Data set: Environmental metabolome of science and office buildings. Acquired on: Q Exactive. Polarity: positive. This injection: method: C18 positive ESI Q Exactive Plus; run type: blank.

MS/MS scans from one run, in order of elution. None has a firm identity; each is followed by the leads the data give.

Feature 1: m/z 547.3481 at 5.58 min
55.0545 17 C4H7+
67.0543 9 C5H7+
69.0335 5 C4H5O+
69.0699 4 C5H9+
79.0542 12 C6H7+
81.0699 8 C6H9+
83.0492 4 C5H7O+
83.0855 18 C6H11+
97.1012 58 C7H13+
107.0855 20 C8H11+
125.0960 100
126.0993 4
135.0804 5 C9H11O+
143.1066 24 C8H15O2+
153.0909 12 C9H13O2+
171.1014 12 C9H15O3+
189.1121 79 C9H17O4+
190.1157 4
199.1326 9 C11H19O3+
217.1433 18 C11H21O4+
227.1276 25 C12H19O4+
245.1382 23 C12H21O5+
267.1954 6 C16H27O3+
277.1792 3
285.2057 5 C16H29O4+
295.1901 4
341.2322 4 C19H33O5+
359.2426 31 C19H35O6+
369.2268 32 C20H33O6+
370.2297 3
387.2374 69 C20H35O7+
388.2411 6
431.2769 4
511.3262 16 C28H47O8+
529.3375 22 C28H49O9+
530.3427 3
Interpretation: Ion C28H51O10+, likely [M+H]+ of C28H50O10; structure open.

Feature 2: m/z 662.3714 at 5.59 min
55.0546 10 C4H7+
59.0494 21 C3H7O+
67.0544 10 C5H7+
81.0699 13 C6H9+
83.0491 11 C5H7O+
83.0855 18 C6H11+
93.0698 12 C7H9+
95.0855 11 C7H11+
97.1012 19 C7H13+
99.0440 9 C5H7O2+
107.0855 17 C8H11+
109.0645 8 C7H9O+
109.1012 8 C8H13+
111.0805 11 C7H11O+
121.1011 16
123.0803 9 C8H11O+
125.0961 36
135.1167 8 C10H15+
139.1117 8 C9H15O+
149.0959 11 C10H13O+
153.0907 13 C9H13O2+
163.1116 15 C11H15O+
175.0970 15 C8H15O4+
189.1122 32 C9H17O4+
213.1120 51 C11H17O4+
227.1276 100 C12H19O4+
228.1307 8
245.1380 31 C12H21O5+
383.2058 12 C20H31O7+
401.2167 25 C20H33O8+
439.2325 15 C23H35O8+
453.2484 12 C24H37O8+
457.2425 29 C23H37O9+
471.2575 19 C24H39O9+
609.3252 23 C32H49O11+
627.3365 17 C32H51O12+
Interpretation: Best ion formula, uncertain: C32H56NO13+.

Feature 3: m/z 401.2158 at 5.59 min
55.0181 3
55.0545 28 C4H7+
67.0543 9 C5H7+
69.0336 5 C4H5O+
69.0699 14 C5H9+
79.0542 5 C6H7+
81.0699 7 C6H9+
83.0492 3
83.0855 100 C6H11+
84.0888 4
85.0645 3
93.0699 7 C7H9+
95.0854 5 C7H11+
97.1011 57 C7H13+
98.1043 3
99.0442 4
107.0854 15 C8H11+
109.1010 4 C8H13+
111.0804 50 C7H11O+
125.0960 75
126.0994 4
129.0909 9 C7H13O2+
135.0803 7 C9H11O+
139.0751 7 C8H11O2+
143.1067 5 C8H15O2+
153.0908 6 C9H13O2+
157.0858 19 C8H13O3+
171.1015 7 C9H15O3+
175.0964 62 C8H15O4+
176.1001 3
189.1120 55 C9H17O4+
190.1154 3
213.1120 26 C11H17O4+
227.1276 29 C12H19O4+
383.2059 11 C20H31O7+
401.2178 89 precursor
Interpretation: Best ion formula, uncertain: C20H33O8+.

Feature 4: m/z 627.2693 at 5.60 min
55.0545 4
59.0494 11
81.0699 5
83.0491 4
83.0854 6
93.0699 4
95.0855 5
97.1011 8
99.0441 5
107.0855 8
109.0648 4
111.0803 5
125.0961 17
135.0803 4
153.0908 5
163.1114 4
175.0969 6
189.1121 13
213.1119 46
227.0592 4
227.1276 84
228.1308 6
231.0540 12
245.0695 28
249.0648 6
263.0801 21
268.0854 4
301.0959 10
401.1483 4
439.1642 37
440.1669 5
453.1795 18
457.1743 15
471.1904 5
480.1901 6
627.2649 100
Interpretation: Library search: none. No formula scored well. By mass alone: 111.0803 C7H11O+, 109.0648 C7H9O+, 107.0855 C8H11+, 99.0441 C5H7O2+, 97.1011 C7H13+, 95.0855 C7H11+, 93.0699 C7H9+, 83.0854 C6H11+, 81.0699 C6H9+, 59.0494 C3H7O+, 55.0545 C4H7+.

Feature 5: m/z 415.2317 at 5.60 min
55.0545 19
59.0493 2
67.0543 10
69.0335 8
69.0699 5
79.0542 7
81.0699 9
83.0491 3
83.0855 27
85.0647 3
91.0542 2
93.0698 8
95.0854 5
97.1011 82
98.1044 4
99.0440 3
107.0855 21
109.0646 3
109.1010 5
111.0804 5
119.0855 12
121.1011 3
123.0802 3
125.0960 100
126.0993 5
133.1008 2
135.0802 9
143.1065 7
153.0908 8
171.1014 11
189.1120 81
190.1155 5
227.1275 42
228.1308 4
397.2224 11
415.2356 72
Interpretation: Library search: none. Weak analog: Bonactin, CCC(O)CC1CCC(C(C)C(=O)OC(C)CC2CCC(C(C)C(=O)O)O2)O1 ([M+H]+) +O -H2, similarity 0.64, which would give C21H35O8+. Candidate ion formulas, none certain: C21H35O8+, score 0.83. Under C21H35O8+: fragments: 397.2224 C21H33O7+, 227.1275 C12H19O4+, 189.1120 C9H17O4+, 171.1014 C9H15O3+, 153.0908 C9H13O2+, 143.1065 C8H15O2+, 135.0802 C9H11O+, 119.0855 C9H11+, 111.0804 C7H11O+, 109.1010 C8H13+, 107.0855 C8H11+, 97.1011 C7H13+, 95.0854 C7H11+, 93.0698 C7H9+, 83.0855 C6H11+, 81.0699 C6H9+, 79.0542 C6H7+, 69.0699 C5H9+, 69.0335 C4H5O+, 67.0543 C5H7+, 55.0545 C4H7+.

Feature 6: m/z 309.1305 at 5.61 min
57.0702 2 C4H9+
69.0700 3 C5H9+
71.0856 4 C5H11+
81.0698 4 C6H9+
85.0647 3 C5H9O+
89.0596 4 C4H9O2+
93.0699 4 C7H9+
95.0493 2 C6H7O+
95.0855 5 C7H11+
99.0440 4 C5H7O2+
99.0804 5 C6H11O+
105.0698 3 C8H9+
107.0490 4 C7H7O+
107.0855 4 C8H11+
109.0647 3 C7H9O+
109.1011 3 C8H13+
119.0855 3 C9H11+
121.1013 3
123.0805 4 C8H11O+
125.0958 3
127.1119 2 C8H15O+
133.0647 4 C9H9O+
133.1010 3 C10H13+
135.0801 3 C9H11O+
137.0596 5 C8H9O2+
137.0958 3 C9H13O+
139.1116 3 C9H15O+
147.0805 2 C10H11O+
151.1117 3 C10H15O+
162.0673 5 C10H10O2+•
165.0908 3 C10H13O2+
193.1221 4 C12H17O2+
235.0750 3
273.1838 4
291.1950 14
309.1297 100 precursor
Interpretation: Composition C14H22NaO6+; not identified further. Another ion of the same compound would help confirm this.

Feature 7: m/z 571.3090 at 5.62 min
55.0545 22 C4H7+
59.0494 7 C3H7O+
67.0543 14 C5H7+
69.0335 7 C4H5O+
69.0699 8 C5H9+
79.0542 10 C6H7+
81.0699 11 C6H9+
83.0855 55 C6H11+
93.0698 13 C7H9+
95.0855 7 C7H11+
97.1011 67 C7H13+
107.0854 23 C8H11+
109.1012 9 C8H13+
111.0804 27 C7H11O+
125.0960 100
135.0804 11 C9H11O+
139.0753 24 C8H11O2+
143.1066 11 C8H15O2+
153.0909 32 C9H13O2+
157.0858 15 C8H13O3+
171.1015 15 C9H15O3+
175.0964 43 C8H15O4+
189.1120 97 C9H17O4+
213.1120 31 C11H17O4+
227.1275 71 C12H19O4+
231.1217 9 C11H19O5+
245.1378 23 C12H21O5+
365.1953 13 C20H29O6+
379.2115 7 C21H31O6+
383.2055 43 C20H31O7+
384.2091 6
397.2220 23 C21H33O7+
401.2168 7 C20H33O8+
535.2883 12 C29H43O9+
553.2987 23 C29H45O10+
571.3093 42 precursor
Interpretation: Ion C29H47O11+, likely [M+H]+ of C29H46O11; structure open.

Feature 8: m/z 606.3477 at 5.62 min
55.0539 5 C4H7+
59.0487 4 C3H7O+
67.0536 5 C5H7+
81.0698 4
83.0855 20 C6H11+
93.0699 4 C7H9+
97.1012 24 C7H13+
107.0855 9 C8H11+
111.0804 12 C7H11O+
125.0961 44
135.0806 5 C9H11O+
139.0752 9 C8H11O2+
143.1067 4 C8H15O2+
153.0909 14 C9H13O2+
157.0859 9 C8H13O3+
171.1015 11 C9H15O3+
175.0964 21 C8H15O4+
189.1121 55 C9H17O4+
213.1120 44 C11H17O4+
227.1276 100 C12H19O4+
228.1312 7
231.1221 5 C11H19O5+
245.1379 14 C12H21O5+
365.1954 8
379.2113 4
383.2059 41 C20H31O7+
384.2095 4
397.2216 22 C21H33O7+
401.2164 61 C20H33O8+
402.2193 6
415.2325 29 C21H35O8+
535.2894 10 C29H43O9+
553.3002 28 C29H45O10+
554.3015 5
571.3097 27 C29H47O11+
572.3116 4
Interpretation: Best ion formula, uncertain: C29H52NO12+.

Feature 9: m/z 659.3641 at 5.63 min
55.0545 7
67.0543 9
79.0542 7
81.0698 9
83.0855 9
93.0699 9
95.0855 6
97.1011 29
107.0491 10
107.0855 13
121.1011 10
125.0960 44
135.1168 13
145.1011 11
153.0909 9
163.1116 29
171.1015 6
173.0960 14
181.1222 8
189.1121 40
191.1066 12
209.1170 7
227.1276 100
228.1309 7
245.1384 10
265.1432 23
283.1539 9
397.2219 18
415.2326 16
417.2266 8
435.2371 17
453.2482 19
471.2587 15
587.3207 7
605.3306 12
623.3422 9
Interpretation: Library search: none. Candidate ion formulas, none certain: C33H55O13+, score 0.61. The first would be C33H54O13 as [M+H]+. Under C33H55O13+: fragments: 623.3422 C33H51O11+, 605.3306 C33H49O10+, 587.3207 C33H47O9+, 471.2587 C24H39O9+, 453.2482 C24H37O8+, 435.2371 C24H35O7+, 415.2326 C21H35O8+, 397.2219 C21H33O7+, 283.1539 C15H23O5+, 265.1432 C15H21O4+, 245.1384 C12H21O5+, 227.1276 C12H19O4+, 209.1170 C12H17O3+, 191.1066 C12H15O2+, 189.1121 C9H17O4+, 181.1222 C11H17O2+, 173.0960 C12H13O+, 171.1015 C9H15O3+, 163.1116 C11H15O+, 153.0909 C9H13O2+, 145.1011 C11H13+, 135.1168 C10H15+, 107.0855 C8H11+, 107.0491 C7H7O+, 97.1011 C7H13+, 95.0855 C7H11+, 93.0699 C7H9+, 83.0855 C6H11+, 81.0698 C6H9+, 79.0542 C6H7+, 67.0543 C5H7+, 55.0545 C4H7+.

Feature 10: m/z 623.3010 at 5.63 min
55.0545 2 C4H7+
67.0543 2 C5H7+
79.0542 2 C6H7+
81.0699 2 C6H9+
83.0854 2 C6H11+
93.0699 2 C7H9+
95.0855 3 C7H11+
97.1011 6 C7H13+
107.0491 1 C7H7O+
107.0855 3 C8H11+
121.1012 1
123.0416 2 C5H8NaO2+
123.0804 3 C8H11O+
125.0960 10
135.0804 1 C9H11O+
135.1166 2 C10H15+
145.1011 2 C11H13+
153.0907 2 C9H13O2+
163.1116 5 C11H15O+
171.1015 1 C9H15O3+
173.0961 1 C12H13O+
189.1120 8 C9H17O4+
209.0783 30 C9H14NaO4+
209.1174 1
210.0817 1
211.0940 11 C9H16NaO4+
227.1275 16 C12H19O4+
245.1382 1 C12H21O5+
249.1094 1 C12H18NaO4+
397.2217 2 C21H33O7+
435.1961 17
436.1997 2
437.2139 13 C21H34NaO8+
438.2169 1
605.3278 1
623.3016 100 precursor
Interpretation: Best ion formula, uncertain: C30H48NaO12+.

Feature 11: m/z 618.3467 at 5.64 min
55.0545 4
67.0543 5 C5H7+
79.0542 6 C6H7+
81.0699 12 C6H9+
83.0855 5 C6H11+
95.0855 9 C7H11+
97.1012 20 C7H13+
99.0440 4
105.0698 4
107.0855 7 C8H11+
109.1011 3
123.0803 38 C8H11O+
125.0960 36
135.0802 4 C9H11O+
141.0909 13 C8H13O2+
143.1066 4
151.0751 5 C9H11O2+
153.0909 18 C9H13O2+
169.0858 5 C9H13O3+
171.1014 9 C9H15O3+
187.0964 16 C9H15O4+
189.1120 45 C9H17O4+
227.1276 100 C12H19O4+
228.1310 7
243.1223 8 C12H19O5+
245.1381 7 C12H21O5+
379.2110 4
395.2058 8 C21H31O7+
397.2216 31 C21H33O7+
398.2243 3
413.2165 61 C21H33O8+
414.2196 5
415.2327 10 C21H35O8+
565.2998 3
583.3107 55 C30H47O11+
584.3140 8
Interpretation: Best ion formula, uncertain: C30H52NO12+. Another ion of the same compound would help confirm this.

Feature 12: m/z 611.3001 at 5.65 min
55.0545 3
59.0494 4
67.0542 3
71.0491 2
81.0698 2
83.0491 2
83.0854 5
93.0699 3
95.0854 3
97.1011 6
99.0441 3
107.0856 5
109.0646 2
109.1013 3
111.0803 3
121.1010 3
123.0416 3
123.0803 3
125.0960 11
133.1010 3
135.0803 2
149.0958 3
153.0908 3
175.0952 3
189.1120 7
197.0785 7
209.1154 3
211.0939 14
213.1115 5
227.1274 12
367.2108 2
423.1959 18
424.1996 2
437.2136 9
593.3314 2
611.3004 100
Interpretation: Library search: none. Candidate ion formulas, none certain: C33H48NaO7S+, score 0.17. By mass alone: 149.0958 C10H13O+, 135.0803 C9H11O+, 133.1010 C10H13+, 123.0803 C8H11O+, 111.0803 C7H11O+, 109.1013 C8H13+, 109.0646 C7H9O+, 107.0856 C8H11+, 99.0441 C5H7O2+, 97.1011 C7H13+, 95.0854 C7H11+, 93.0699 C7H9+, 83.0854 C6H11+, 83.0491 C5H7O+, 81.0698 C6H9+, 71.0491 C4H7O+, 67.0542 C5H7+, 59.0494 C3H7O+, 55.0545 C4H7+.

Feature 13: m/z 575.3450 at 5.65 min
55.0545 12 C4H7+
59.0494 4
67.0543 9 C5H7+
69.0335 5 C4H5O+
79.0542 7 C6H7+
81.0698 7 C6H9+
83.0854 16 C6H11+
93.0698 4
97.1011 56 C7H13+
107.0854 18 C8H11+
109.1011 4
125.0960 95
126.0994 4
135.0803 8 C9H11O+
143.1066 13 C8H15O2+
153.0909 15 C9H13O2+
171.1014 15 C9H15O3+
189.1120 100 C9H17O4+
190.1153 6
199.1326 3
227.1275 78 C12H19O4+
228.1308 6
245.1381 22 C12H21O5+
277.1795 3
295.1905 4
369.2267 38 C20H33O6+
370.2303 5
387.2374 47 C20H35O7+
388.2406 5
397.2216 10 C21H33O7+
415.2322 29 C21H35O8+
416.2359 4
539.3210 17 C29H47O9+
540.3244 3
557.3317 18 C29H49O10+
558.3345 4
Interpretation: Best ion formula, uncertain: C29H51O11+.

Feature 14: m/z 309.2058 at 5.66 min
67.0543 13 C5H7+
69.0700 12 C5H9+
71.0492 11 C4H7O+
71.0856 16 C5H11+
81.0699 24 C6H9+
85.0648 11 C5H9O+
93.0699 22 C7H9+
95.0492 13 C6H7O+
95.0855 30 C7H11+
99.0440 16 C5H7O2+
99.0804 18 C6H11O+
105.0698 14 C8H9+
107.0491 16 C7H7O+
107.0856 19 C8H11+
109.0648 16 C7H9O+
109.1011 18 C8H13+
111.0804 13 C7H11O+
119.0855 14 C9H11+
121.1010 15
123.0804 22 C8H11O+
125.0960 14
133.0649 16 C9H9O+
133.1012 16 C10H13+
137.0597 18 C8H9O2+
137.0960 14 C9H13O+
147.0801 11 C10H11O+
149.0957 13 C10H13O+
151.0753 17 C9H11O2+
151.1119 11 C10H15O+
153.0905 11 C9H13O2+
161.0961 13 C11H13O+
162.0672 15 C10H10O2+•
193.1223 27 C12H17O2+
273.1844 16 C18H25O2+
291.1950 68 C18H27O3+
309.2041 100 precursor
Interpretation: A weak lead: FA 18:4;O2, C18H28O4, [M+H]+.

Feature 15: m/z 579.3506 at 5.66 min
55.0546 5 C4H7+
59.0494 11 C3H7O+
81.0699 5 C6H9+
83.0490 6 C5H7O+
83.0855 5 C6H11+
93.0697 4 C7H9+
95.0854 4 C7H11+
97.1012 6 C7H13+
99.0440 4 C5H7O2+
107.0855 7 C8H11+
109.1011 4 C8H13+
111.0803 4 C7H11O+
123.0416 6 C5H8NaO2+
125.0961 14
133.1010 4 C10H13+
165.0906 4 C10H13O2+
189.1119 8 C9H17O4+
193.1201 6 C10H18NaO2+
221.1148 4 C11H18NaO3+
227.1273 6 C12H19O4+
277.1772 4 C15H26NaO3+
279.1561 4 C14H24NaO4+
293.1712 5 C15H26NaO4+
337.1981 7 C17H30NaO5+
363.2141 35 C19H32NaO5+
364.2190 4
377.2307 12 C20H34NaO5+
379.2083 5 C19H32NaO6+
391.2473 8 C23H35O5+
405.2261 5
421.2587 9 C24H37O6+
437.2513 10 C22H38NaO7+
463.2651 10 C24H40NaO7+
521.3087 5 C27H46NaO8+
561.3433 5
579.3529 100 precursor
Interpretation: Best ion formula, uncertain: C30H52NaO9+. Another ion of the same compound would help confirm this.
